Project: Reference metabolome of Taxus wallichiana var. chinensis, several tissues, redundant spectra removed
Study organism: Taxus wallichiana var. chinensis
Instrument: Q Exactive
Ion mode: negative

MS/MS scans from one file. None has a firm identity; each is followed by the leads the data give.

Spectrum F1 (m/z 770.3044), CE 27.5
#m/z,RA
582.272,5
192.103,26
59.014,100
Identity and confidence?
Best ion formula, uncertain: C40H44N5O11-. (p = 0.51).
Peak assignments: 59.014 C2H3O2-; 192.103 C11H14NO2-

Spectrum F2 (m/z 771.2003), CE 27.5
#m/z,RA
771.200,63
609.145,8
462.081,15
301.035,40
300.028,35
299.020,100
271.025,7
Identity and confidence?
[M-H]- of C33H40O21; a weak lead is Quercetin 3-galactoside-7-neohesperidoside, CC1OC(OC2C(Oc3cc(O)c4c(=O)c(OC5OC(CO)C(O)C(O)C5O)c(-c5ccc(O)c(O)c5)oc4c3)OC(CO)C(O)C2O)C(O)C(O)C1O or something close to it. Class: Flavonoids. (p = 0.52).
Peak assignments: 300.028 C15H8O7-•; 301.035 C15H9O7-; 462.081 C21H18O12-•; 609.145 C27H29O16- (loss of C6H10O5); 771.200 C33H39O21- precursor
Candidates for C33H40O21 [M-H]-, with the chance of each: CC1OC(Oc2c(-c3ccc(O)c(O)c3)oc3cc(OC4OC(CO)C(O)C(O)C4O)cc(O)c3c2=O)C(OC2OC(CO)C(O)C(O)C2O)C(O)C1O 0.20; CC1OC(OC2C(Oc3c(-c4ccc(O)c(O)c4)oc4cc(OC5OC(CO)C(O)C(O)C5O)cc(O)c4c3=O)OC(CO)C(O)C2O)C(O)C(O)C1O 0.15; Quercetin 3-galactoside-7-neohesperidoside, CC1OC(OC2C(Oc3cc(O)c4c(=O)c(OC5OC(CO)C(O)C(O)C5O)c(-c5ccc(O)c(O)c5)oc4c3)OC(CO)C(O)C2O)C(O)C(O)C1O 0.13; quercetin 3-rutinoside-7-galactoside, CC1OC(OCC2OC(Oc3c(-c4ccc(O)c(O)c4)oc4cc(OC5OC(CO)C(O)C(O)C5O)cc(O)c4c3=O)C(O)C(O)C2O)C(O)C(O)C1O 0.12; other 0.40

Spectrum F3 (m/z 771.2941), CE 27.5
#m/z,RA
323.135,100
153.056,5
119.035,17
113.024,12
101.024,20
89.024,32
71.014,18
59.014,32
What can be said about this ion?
Small ions: 153.056 C8H9O3-, 119.035 C4H7O4-, 113.024 C5H5O3-, 101.024 C4H5O3-, 89.024 C3H5O3-, 71.014 C3H3O2-, 59.014 C2H3O2-. Possible markers: 89.024 (lactate).

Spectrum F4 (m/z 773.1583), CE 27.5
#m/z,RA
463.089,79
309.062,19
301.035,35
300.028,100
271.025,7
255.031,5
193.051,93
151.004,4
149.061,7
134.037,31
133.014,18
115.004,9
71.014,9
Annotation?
Best ion formula, uncertain: C35H33O20-. (p = 0.53).
Peak assignments: 71.014 C3H3O2-; 115.004 C4H3O4-; 133.014 C4H5O5-; 134.037 C8H6O2-•; 149.061 C9H9O2-; 193.051 C10H9O4-; 300.028 C15H8O7-•; 301.035 C15H9O7-; 309.062 C14H13O8-; 463.089 C21H19O12-

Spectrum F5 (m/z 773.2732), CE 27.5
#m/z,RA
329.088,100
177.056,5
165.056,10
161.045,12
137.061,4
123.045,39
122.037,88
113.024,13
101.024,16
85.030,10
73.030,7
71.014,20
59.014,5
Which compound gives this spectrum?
Small ions: 123.045 C7H7O2-, 113.024 C5H5O3-, 101.024 C4H5O3-, 85.030 C4H5O2-, 73.030 C3H5O2-, 71.014 C3H3O2-.

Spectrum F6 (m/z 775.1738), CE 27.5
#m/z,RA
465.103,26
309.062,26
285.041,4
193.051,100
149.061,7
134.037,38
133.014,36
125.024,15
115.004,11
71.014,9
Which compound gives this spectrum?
Small ions: 125.024 C6H5O3-, 115.004 C4H3O4-, 71.014 C3H3O2-.

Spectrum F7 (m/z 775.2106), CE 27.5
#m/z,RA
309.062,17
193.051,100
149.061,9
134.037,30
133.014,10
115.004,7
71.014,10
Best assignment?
Small ions: 115.004 C4H3O4-, 71.014 C3H3O2-.

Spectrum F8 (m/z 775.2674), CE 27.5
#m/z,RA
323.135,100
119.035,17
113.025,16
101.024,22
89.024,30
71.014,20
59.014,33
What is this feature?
Best ion formula, uncertain: C34H47O20-. (p = 0.87).
Peak assignments: 59.014 C2H3O2-; 71.014 C3H3O2-; 89.024 C3H5O3-; 101.024 C4H5O3-; 113.025 C5H5O3-; 119.035 C4H7O4-; 323.135 C13H23O9-
